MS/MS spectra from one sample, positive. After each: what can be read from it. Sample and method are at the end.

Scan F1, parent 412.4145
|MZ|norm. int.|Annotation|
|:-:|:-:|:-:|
|97.1010|16|C7H13+|
|100.0755|78|C5H10NO+|
|101.0788|20||
|111.1168|13|C8H15+|
|146.0806|17||
|189.0150|29||
|298.3096|33|C19H40NO+|
|301.1404|94||
|338.3766|25|C23H48N+ loss of C3H6O2|
|352.3913|12||
|382.4016|11||
|393.4270|57||
|394.4036|100|C26H52NO+ loss of H2O|
|412.4134|77|precursor|
Interpretation: Best ion formula, uncertain: C26H54NO2+. A better scan would help confirm this. Estimated probability 0.79. It comes off at 2973 s.

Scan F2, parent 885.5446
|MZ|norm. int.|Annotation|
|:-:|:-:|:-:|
|264.9899|2||
|282.9829|95|C5H9NaO10P+|
|283.8574|3||
|601.4529|3||
|603.6282|42||
|625.5938|100|C43H77O2+|
|643.6886|9||
|867.6970|2||
Interpretation: Ion C45H83NaO13P+, likely [M+Na]+ of C45H83O13P; structure open. Likely class: Glycerophospholipids. A better scan would help confirm this. Estimated probability 0.90. It comes off at 3147 s.

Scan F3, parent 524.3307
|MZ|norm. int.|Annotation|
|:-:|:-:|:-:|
|91.0540|20|C7H7+|
|105.0699|47|C8H9+|
|108.0442|6||
|117.0698|100|C9H9+|
|167.0857|22|C13H11+|
|181.1010|7|C14H13+|
|195.1177|10|C15H15+|
|207.1161|8|C16H15+|
|221.1324|9|C17H17+|
|225.1849|10||
|253.2143|11||
|268.3006|17||
|296.3306|10||
|355.3733|7||
Interpretation: Best ion formula, uncertain: C39H42N+. Estimated probability 0.51. It comes off at 3098 s.

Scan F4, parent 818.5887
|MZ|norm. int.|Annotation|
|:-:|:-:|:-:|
|106.8883|9||
|148.9533|7||
|184.0729|100|C5H15NO4P+|
|185.0773|11||
|282.2360|7||
|347.0339|7||
|418.8002|7||
|450.6969|9||
|463.1455|7||
|463.2144|10||
|481.2315|13||
|612.2400|7||
|671.9026|7||
|683.5507|7||
Interpretation: Probably PC 36:2;O2, C44H84NO10P, as [M+H]+. Estimated probability 0.76. It comes off at 3074 s.

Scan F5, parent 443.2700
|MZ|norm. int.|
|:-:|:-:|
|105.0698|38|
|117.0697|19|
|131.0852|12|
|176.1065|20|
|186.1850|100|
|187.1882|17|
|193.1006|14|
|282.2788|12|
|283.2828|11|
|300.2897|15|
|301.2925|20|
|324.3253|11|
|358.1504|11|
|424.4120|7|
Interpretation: Low-mass fragments fit 131.0852 C10H11+, 117.0697 C9H9+, 105.0698 C8H9+. It comes off at 2967 s.

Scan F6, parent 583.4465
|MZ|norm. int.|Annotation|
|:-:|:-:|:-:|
|95.0852|25|C7H11+|
|109.1011|28|C8H13+|
|123.1162|21|C9H15+|
|265.2518|33|C18H33O+|
|267.2676|100|C18H35O+|
|268.2705|25||
|296.2955|18|C19H38NO+|
|296.3305|72|C20H42N+|
|297.3345|33||
|300.3243|48|C19H42NO+|
|325.3646|23||
|326.3040|30|C20H40NO2+|
|564.5734|67||
|565.5740|35||
Interpretation: Best ion formula, uncertain: C36H59N2O4+. Estimated probability 0.82. It comes off at 3173 s.

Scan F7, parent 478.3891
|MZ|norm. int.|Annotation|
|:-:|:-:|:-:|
|91.0539|35|C7H7+|
|95.0853|53|C7H11+|
|97.1009|27|C7H13+|
|109.1010|100|C8H13+|
|111.1170|25|C8H15+|
|123.1171|51|C9H15+|
|131.0850|84|C10H11+|
|151.1483|29|C11H19+|
|167.0841|40||
|167.9927|42||
|296.2018|97||
|367.1091|61||
|408.3234|50||
|423.1702|82||
Interpretation: Best ion formula, uncertain: C29H52NO4+. Estimated probability 0.81. It comes off at 2980 s.

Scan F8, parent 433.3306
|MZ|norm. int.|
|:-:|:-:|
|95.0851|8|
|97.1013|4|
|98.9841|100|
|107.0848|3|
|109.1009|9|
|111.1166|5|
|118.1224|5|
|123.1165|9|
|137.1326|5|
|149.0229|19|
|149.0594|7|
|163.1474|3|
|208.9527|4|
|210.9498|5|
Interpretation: Low-mass fragments fit 123.1165 C9H15+, 118.1224 C6H16NO+, 111.1166 C8H15+, 109.1009 C8H13+, 95.0851 C7H11+. It comes off at 3031 s.

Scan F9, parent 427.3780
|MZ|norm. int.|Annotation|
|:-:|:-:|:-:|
|101.0596|48|C5H9O2+|
|111.0439|100|C6H7O2+|
|129.0543|80|C6H9O3+|
|139.1119|2||
|147.0649|8|C6H11O4+|
|185.1163|6|C10H17O3+|
|203.1273|6|C10H19O4+|
|269.2106|7|C16H29O3+|
Interpretation: Ion C26H51O4+, likely [M+H]+ of C26H50O4; structure open. Estimated probability 0.99. It comes off at 3029 s.
Candidates for C26H50O4 [M+H]+, with the chance of each: 0.21 bis(8-methylnonyl) hexanedioate, CC(C)CCCCCCCOC(=O)CCCCC(=O)OCCCCCCCC(C)C | 0.08 didecyl hexanedioate, CCCCCCCCCCOC(=O)CCCCC(=O)OCCCCCCCCCC | 0.03 bis(5-methyl-2-propan-2-ylhexyl) hexanedioate, CC(C)CCC(COC(=O)CCCCC(=O)OCC(CCC(C)C)C(C)C)C(C)C | 0.68 none of these

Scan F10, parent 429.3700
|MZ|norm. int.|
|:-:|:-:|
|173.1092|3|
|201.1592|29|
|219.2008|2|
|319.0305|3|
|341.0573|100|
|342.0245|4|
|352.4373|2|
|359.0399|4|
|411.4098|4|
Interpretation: Reads as siloxane background ion. A better scan would help confirm this. Estimated probability 0.93. It comes off at 3102 s.

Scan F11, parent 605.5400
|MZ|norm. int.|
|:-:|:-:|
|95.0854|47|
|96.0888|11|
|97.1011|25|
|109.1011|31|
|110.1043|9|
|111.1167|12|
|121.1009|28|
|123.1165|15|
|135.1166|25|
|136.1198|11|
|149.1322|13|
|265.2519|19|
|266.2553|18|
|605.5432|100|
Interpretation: Low-mass fragments fit 149.1322 C11H17+, 135.1166 C10H15+, 123.1165 C9H15+, 121.1009 C9H13+, 111.1167 C8H15+, 109.1011 C8H13+, 97.1011 C7H13+, 95.0854 C7H11+. Tentative formulas, best first: C41H69N2O+ 0.09. It comes off at 3099 s.

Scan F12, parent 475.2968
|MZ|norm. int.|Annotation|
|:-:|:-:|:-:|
|91.0542|18|C7H7+|
|95.0856|9|C7H11+|
|97.1008|6|C7H13+|
|109.1011|12|C8H13+|
|119.0854|100|C9H11+|
|120.0882|8||
|123.1162|10|C9H15+|
|219.1164|12|C17H15+|
|220.1204|7||
|235.1247|6||
|251.0483|7||
|307.1082|39|C16H20O4P+|
|363.1711|56|C20H28O4P+|
|460.1407|13||
Interpretation: Best ion formula, uncertain: C28H44O4P+. Estimated probability 0.60. It comes off at 3000 s.
Candidates for C28H43O4P [M+H]+, with the chance of each: 0.30 CC(C)(C)CC(C)(C)c1ccc(OP(=O)(O)Oc2ccc(C(C)(C)CC(C)(C)C)cc2)cc1 | 0.12 bis(4-octylphenyl) hydrogen phosphate, CCCCCCCCc1ccc(OP(=O)(O)Oc2ccc(CCCCCCCC)cc2)cc1 | 0.09 bis(2-octylphenyl) hydrogen phosphate, CCCCCCCCc1ccccc1OP(=O)(O)Oc1ccccc1CCCCCCCC | 0.49 none of these

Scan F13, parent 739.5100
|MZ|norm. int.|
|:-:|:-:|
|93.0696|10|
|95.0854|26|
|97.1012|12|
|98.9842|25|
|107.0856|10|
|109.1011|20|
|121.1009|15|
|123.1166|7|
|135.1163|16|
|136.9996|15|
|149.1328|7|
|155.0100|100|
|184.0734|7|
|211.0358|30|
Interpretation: Low-mass fragments fit 149.1328 C11H17+, 135.1163 C10H15+, 123.1166 C9H15+, 121.1009 C9H13+, 109.1011 C8H13+, 107.0856 C8H11+, 97.1012 C7H13+, 95.0854 C7H11+, 93.0696 C7H9+. Tentative formulas, best first: C38H76O11P+ 0.28; C43H72NaO8+ 0.09. It comes off at 3079 s.

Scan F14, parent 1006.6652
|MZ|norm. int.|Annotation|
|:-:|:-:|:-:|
|97.0284|2||
|127.0388|2||
|145.0493|2||
|252.2682|12|C17H34N+|
|256.2632|3||
|264.2682|100|C18H34N+|
|282.2788|13|C18H36NO+|
|490.4978|3||
|502.4980|7|C34H64NO+|
|504.5136|7|C34H66NO+|
|520.5081|12||
Interpretation: [M+H-H2O]+ of C52H97NO18; a weak lead is iGb3Cer d18:1/16:0, CCCCCCCCCCCCCC=CC(O)C(COC1OC(CO)C(OC2OC(CO)C(O)C(OC3OC(CO)C(O)C(O)C3O)C2O)C(O)C1O)NC(=O)CCCCCCCCCCCCCCC or something close to it. Likely class: Sphingolipids. Estimated probability 0.53. It comes off at 3077 s.
Candidates for C52H97NO18 [M+H-H2O]+, with the chance of each: 0.24 CCCCCCCCCCCCCC=CC(O)C(COC1OC(CO)C(OC2OC(CO)C(OC3OC(CO)C(O)C(O)C3O)C(O)C2O)C(O)C1O)NC(=O)CCCCCCCCCCCCCCC | 0.06 iGb3Cer d18:1/16:0, CCCCCCCCCCCCCC=CC(O)C(COC1OC(CO)C(OC2OC(CO)C(O)C(OC3OC(CO)C(O)C(O)C3O)C2O)C(O)C1O)NC(=O)CCCCCCCCCCCCCCC | 0.04 CCCCCCCCCCCCCC=CC(O)C(COC1OC(COC2OC(COC3OC(CO)C(O)C(O)C3O)C(O)C(O)C2O)C(O)C(O)C1O)NC(=O)CCCCCCCCCCCCCCC | 0.66 none of these

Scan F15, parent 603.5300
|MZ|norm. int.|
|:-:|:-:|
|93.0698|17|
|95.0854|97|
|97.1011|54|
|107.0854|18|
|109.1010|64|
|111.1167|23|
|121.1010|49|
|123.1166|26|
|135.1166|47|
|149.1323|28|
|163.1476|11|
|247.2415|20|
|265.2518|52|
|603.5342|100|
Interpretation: Low-mass fragments fit 163.1476 C12H19+, 149.1323 C11H17+, 135.1166 C10H15+, 123.1166 C9H15+, 121.1010 C9H13+, 111.1167 C8H15+, 109.1010 C8H13+, 107.0854 C8H11+, 97.1011 C7H13+, 95.0854 C7H11+, 93.0698 C7H9+. It comes off at 3072 s.

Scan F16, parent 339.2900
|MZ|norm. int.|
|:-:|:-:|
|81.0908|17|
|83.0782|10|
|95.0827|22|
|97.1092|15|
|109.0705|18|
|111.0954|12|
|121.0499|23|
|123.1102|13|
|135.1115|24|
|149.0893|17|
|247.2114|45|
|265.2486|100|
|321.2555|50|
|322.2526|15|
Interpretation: Composition C21H39O3+; not identified further. A better scan would help confirm this. Much of the strong signal is not assigned to this ion. It comes off at 2998 s.

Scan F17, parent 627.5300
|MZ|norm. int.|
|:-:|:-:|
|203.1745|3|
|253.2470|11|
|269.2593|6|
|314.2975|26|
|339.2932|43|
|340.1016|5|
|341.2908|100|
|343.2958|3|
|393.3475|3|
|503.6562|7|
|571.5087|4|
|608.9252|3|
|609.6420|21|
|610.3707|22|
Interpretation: Best ion formula, uncertain: C41H71O4+. A better scan would help confirm this. Much of the strong signal is not assigned to this ion. It comes off at 3151 s.

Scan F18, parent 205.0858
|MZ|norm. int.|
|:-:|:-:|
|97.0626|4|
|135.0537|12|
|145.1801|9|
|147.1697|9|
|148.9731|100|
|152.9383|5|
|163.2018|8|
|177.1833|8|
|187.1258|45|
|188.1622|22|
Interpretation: Composition C12H13O3+; not identified further. A better scan would help confirm this. Much of the strong signal is not assigned to this ion. It comes off at 3070 s.

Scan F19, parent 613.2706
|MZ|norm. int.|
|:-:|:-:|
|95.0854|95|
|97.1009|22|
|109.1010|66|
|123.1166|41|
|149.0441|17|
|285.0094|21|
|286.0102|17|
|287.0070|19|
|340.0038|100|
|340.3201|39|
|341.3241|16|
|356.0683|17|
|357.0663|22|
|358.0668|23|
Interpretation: Low-mass fragments fit 123.1166 C9H15+, 109.1010 C8H13+, 97.1009 C7H13+, 95.0854 C7H11+. It comes off at 3003 s.

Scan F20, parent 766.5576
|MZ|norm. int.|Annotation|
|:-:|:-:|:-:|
|93.0696|8|C7H9+|
|120.9660|12||
|133.0857|27||
|146.9812|8||
|155.0101|48|C3H8O5P+|
|164.0083|27||
|184.0731|100|C5H15NO4P+|
|211.0359|22|C6H12O6P+|
|247.2057|14|C17H27O+|
|291.2326|12|C19H31O2+|
|603.5398|11||
|625.5136|15|C34H74O7P+|
|647.4238|26||
|707.5040|10||
Interpretation: Best ion formula, uncertain: C40H81NO10P+. Likely class: Glycerophospholipids. Estimated probability 0.79. It comes off at 3110 s.

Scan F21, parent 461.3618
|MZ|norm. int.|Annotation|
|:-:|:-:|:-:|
|95.0853|8|C7H11+|
|97.1009|4||
|105.0334|5|C7H5O+|
|107.0491|5|C7H7O+|
|109.1010|12|C8H13+|
|121.1008|4|C9H13+|
|123.0813|5|C8H11O+|
|123.1167|9|C9H15+|
|135.0800|10|C9H11O+|
|137.1312|4||
|149.0230|100|C8H5O3+|
|149.0594|12|C9H9O2+|
|205.1218|6|C13H17O2+|
|233.1161|10|C14H17O3+|
Interpretation: Best ion formula, uncertain: C29H49O4+. Estimated probability 0.70. It comes off at 2987 s.
Candidates for C29H48O4 [M+H]+, with the chance of each: 0.15 1-O-decyl 2-O-undecyl benzene-1,2-dicarboxylate, CCCCCCCCCCCOC(=O)c1ccccc1C(=O)OCCCCCCCCCC | 0.07 1-O-decyl 2-O-(9-methyldecyl) benzene-1,2-dicarboxylate, CCCCCCCCCCOC(=O)c1ccccc1C(=O)OCCCCCCCCC(C)C | 0.04 2-O-(8-methylnonyl) 1-O-undecyl benzene-1,2-dicarboxylate, CCCCCCCCCCCOC(=O)c1ccccc1C(=O)OCCCCCCCC(C)C | 0.74 none of these

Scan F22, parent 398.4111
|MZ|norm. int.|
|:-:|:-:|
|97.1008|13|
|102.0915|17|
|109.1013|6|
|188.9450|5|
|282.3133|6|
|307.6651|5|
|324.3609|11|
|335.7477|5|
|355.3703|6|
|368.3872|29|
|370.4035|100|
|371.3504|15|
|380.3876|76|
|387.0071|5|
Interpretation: Low-mass fragments fit 109.1013 C8H13+, 102.0915 C5H12NO+, 97.1008 C7H13+. It comes off at 3029 s.

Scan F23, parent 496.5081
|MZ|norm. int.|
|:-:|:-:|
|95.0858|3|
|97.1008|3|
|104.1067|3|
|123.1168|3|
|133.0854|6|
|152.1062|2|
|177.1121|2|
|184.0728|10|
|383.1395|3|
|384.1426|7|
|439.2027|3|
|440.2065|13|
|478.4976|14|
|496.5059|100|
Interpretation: Neutral losses: H2O to 478.4976. Low-mass fragments fit 123.1168 C9H15+, 104.1067 C5H14NO+, 97.1008 C7H13+, 95.0858 C7H11+. Possible markers: 104.1067 (choline). It comes off at 2988 s.

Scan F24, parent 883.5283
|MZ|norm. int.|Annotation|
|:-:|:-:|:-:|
|283.0013|25||
|286.9900|4||
|601.5507|10|C38H74NaO3+|
|623.5595|100||
|624.3549|3||
|641.6141|3||
Interpretation: Ion C45H81NaO13P+, likely [M+Na]+ of C45H81O13P; structure open. Likely class: Glycerophospholipids. A better scan would help confirm this. Estimated probability 0.90. It comes off at 3062 s.

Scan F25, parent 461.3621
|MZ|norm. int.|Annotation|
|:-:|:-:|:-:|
|95.0851|4||
|97.1017|2||
|109.1005|4|C8H13+|
|123.0810|3||
|134.9148|3||
|149.0230|100|C8H5O3+|
|149.0594|5|C9H9O2+|
|149.0958|17|C10H13O+|
|177.0906|56|C11H13O2+|
|195.1013|32|C11H15O3+|
|208.1107|5||
|262.1884|2||
|353.9211|3||
|357.9655|3||
Interpretation: Best ion formula, uncertain: C29H49O4+. Estimated probability 0.88. It comes off at 3169 s.

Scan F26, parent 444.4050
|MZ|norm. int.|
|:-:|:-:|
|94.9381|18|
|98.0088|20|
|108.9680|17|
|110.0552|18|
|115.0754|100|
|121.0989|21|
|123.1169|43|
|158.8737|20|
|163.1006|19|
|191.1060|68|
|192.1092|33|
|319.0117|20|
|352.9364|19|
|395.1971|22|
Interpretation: Best ion formula, uncertain: C26H54NO4+. A better scan would help confirm this. It comes off at 3030 s.

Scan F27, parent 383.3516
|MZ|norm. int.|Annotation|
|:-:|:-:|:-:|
|95.0855|74|C7H11+|
|97.1011|36|C7H13+|
|99.0804|100|C6H11O+|
|109.1011|52|C8H13+|
|111.1168|22|C8H15+|
|121.1012|44|C9H13+|
|123.1165|25|C9H15+|
|135.1166|35|C10H15+|
|247.2414|27||
|309.2785|51|C20H37O2+ loss of C4H10O|
|327.0775|56||
|327.3372|16||
|352.3574|17||
|353.3599|16||
Interpretation: Ion C24H47O3+, likely [M+H]+ of C24H46O3; structure open. Estimated probability 0.85. It comes off at 3091 s.

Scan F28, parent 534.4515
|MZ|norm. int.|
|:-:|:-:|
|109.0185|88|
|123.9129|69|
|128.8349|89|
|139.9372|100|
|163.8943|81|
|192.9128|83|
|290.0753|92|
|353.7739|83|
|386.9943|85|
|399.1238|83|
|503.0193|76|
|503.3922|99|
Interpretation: Best ion formula, uncertain: C33H60NO4+. A better scan would help confirm this. It comes off at 2991 s.

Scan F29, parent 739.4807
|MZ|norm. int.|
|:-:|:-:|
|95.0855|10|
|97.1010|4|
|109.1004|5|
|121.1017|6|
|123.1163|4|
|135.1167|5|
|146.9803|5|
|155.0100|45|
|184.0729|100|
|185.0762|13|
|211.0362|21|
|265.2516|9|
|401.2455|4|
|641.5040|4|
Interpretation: Low-mass fragments fit 121.1017 C9H13+, 95.0855 C7H11+. It comes off at 2985 s.

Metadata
Species: Homo sapiens
Acquired on: LTQ Orbitrap Velos
This injection: method: lipidomics, positive mode, LC-MS/MS, LTQ Orbitrap Velos; extract: MPLEx chloroform/methanol, lipid phase; time: 48 h; material: primary human airway epithelial cells; treatment: mock infection
Data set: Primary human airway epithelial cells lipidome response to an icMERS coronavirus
